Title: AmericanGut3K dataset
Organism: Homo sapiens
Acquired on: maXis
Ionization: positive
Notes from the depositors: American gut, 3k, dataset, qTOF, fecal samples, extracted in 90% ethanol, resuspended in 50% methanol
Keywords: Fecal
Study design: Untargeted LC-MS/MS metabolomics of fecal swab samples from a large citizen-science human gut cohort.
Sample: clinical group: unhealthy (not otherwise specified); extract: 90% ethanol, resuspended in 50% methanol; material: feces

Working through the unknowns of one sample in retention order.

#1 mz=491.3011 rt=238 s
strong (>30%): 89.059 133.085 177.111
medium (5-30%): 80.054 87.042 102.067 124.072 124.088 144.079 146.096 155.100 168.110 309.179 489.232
Ion formula probably C28H43O7+. This scan alone may not settle the call.

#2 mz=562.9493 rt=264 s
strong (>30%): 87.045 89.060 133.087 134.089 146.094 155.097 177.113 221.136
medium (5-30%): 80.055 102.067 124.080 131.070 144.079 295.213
Fragments with one fitting formula: 133.087 C6H13O3+, 131.070 C6H11O3+, 89.060 C4H9O2+, 87.045 C4H7O2+. Often a marker: 133.087 (polyethylene glycol unit), 89.060 (polyethylene glycol unit); isomers are possible. No confident formula. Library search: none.

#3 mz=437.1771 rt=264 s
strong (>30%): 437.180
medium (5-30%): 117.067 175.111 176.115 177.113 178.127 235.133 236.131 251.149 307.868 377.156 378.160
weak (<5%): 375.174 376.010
Ion formula probably C20H30NaO9+.
